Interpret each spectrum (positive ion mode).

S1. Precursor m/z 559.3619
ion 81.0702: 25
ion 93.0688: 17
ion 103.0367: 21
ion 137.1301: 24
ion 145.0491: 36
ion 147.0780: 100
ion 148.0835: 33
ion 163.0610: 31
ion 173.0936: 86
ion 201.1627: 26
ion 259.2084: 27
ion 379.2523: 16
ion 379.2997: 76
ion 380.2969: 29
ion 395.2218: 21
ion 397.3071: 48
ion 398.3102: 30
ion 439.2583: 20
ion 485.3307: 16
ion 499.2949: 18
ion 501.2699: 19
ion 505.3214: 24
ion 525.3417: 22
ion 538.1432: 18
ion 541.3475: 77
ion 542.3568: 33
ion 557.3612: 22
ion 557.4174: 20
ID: Neutral losses: C6H10O5 to 397.3071, C6H12O6 to 379.2997. Low-mass fragments fit 81.0702 C6H9+. No confident formula. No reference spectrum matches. Elutes at 5.5 min.

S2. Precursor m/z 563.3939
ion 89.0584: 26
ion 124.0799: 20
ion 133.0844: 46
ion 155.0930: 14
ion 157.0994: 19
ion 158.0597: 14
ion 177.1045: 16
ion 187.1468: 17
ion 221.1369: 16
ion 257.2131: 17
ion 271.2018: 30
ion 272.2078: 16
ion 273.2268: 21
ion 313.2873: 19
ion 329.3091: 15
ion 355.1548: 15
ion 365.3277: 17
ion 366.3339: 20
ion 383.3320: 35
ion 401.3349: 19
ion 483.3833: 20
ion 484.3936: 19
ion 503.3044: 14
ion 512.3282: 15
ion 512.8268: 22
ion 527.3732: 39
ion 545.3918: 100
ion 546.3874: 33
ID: Neutral losses: 2 H2O to 527.3732, C6H12O6 to 383.3320. Ion formula probably C33H55O7+. Much of the strong signal is not assigned to this ion. Elutes at 5.9 min.

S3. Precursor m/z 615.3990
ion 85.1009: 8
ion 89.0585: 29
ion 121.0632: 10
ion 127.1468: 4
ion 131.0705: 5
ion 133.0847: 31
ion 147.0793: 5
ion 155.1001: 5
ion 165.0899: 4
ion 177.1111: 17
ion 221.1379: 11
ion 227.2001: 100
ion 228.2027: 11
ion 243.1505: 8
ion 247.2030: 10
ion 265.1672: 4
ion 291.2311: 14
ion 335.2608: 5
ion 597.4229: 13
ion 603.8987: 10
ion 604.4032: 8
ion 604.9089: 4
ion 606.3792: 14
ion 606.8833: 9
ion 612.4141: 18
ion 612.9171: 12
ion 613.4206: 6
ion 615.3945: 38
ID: Assigned ions: 291.2311 C19H31O2+, 227.2001 C14H27O2+, 221.1379 C10H21O5+, 133.0847 C6H13O3+, 131.0705 C6H11O3+, 85.1009 C6H13+. Ion formula probably C29H59O13+. Elutes at 6.2 min.

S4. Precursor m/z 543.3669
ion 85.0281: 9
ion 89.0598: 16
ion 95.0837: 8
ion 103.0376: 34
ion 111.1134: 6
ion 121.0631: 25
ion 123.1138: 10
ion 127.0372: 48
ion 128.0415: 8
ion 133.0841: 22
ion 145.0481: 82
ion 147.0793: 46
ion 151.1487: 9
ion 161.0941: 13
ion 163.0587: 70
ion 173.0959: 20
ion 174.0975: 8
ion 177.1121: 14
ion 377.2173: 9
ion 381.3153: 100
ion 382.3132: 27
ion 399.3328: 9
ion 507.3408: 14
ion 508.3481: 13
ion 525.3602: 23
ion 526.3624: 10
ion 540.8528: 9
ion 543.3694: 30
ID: Neutral losses: C6H10O5 to 381.3153. Low-mass fragments fit 151.1487 C11H19+, 89.0598 C4H9O2+, 85.0281 C4H5O2+. No confident formula. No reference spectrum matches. Elutes at 6.8 min.

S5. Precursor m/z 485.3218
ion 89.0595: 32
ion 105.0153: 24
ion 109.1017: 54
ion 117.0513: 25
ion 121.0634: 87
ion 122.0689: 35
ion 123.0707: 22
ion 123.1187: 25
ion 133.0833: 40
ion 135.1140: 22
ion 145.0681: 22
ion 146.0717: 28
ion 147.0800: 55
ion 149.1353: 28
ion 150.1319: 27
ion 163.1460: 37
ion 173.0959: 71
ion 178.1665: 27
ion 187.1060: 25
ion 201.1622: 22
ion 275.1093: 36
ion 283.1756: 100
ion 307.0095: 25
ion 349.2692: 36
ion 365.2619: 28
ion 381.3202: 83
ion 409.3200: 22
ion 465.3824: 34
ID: Low-mass fragments fit 109.1017 C8H13+, 89.0595 C4H9O2+. No confident formula. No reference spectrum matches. Elutes at 6.9 min.

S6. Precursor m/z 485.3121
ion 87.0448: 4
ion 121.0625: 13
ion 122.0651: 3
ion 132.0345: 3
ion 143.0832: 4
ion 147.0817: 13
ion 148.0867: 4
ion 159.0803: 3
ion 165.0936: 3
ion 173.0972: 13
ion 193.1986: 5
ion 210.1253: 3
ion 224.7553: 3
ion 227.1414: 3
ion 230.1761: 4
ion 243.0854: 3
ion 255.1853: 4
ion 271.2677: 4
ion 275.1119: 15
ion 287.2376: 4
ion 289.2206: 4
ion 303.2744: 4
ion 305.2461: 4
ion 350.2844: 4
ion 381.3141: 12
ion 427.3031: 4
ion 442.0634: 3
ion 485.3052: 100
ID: Neutral losses: C6H12O6 to 305.2461. Low-mass fragments fit 87.0448 C4H7O2+. No confident formula. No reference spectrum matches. Elutes at 6.9 min.

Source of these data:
Organism: Homo sapiens
Instrument: maXis
Study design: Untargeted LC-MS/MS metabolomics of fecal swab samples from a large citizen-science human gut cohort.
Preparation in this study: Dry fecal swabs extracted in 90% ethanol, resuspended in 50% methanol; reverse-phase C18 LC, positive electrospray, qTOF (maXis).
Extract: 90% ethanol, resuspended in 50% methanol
Material: feces
Study: AmericanGut3K dataset
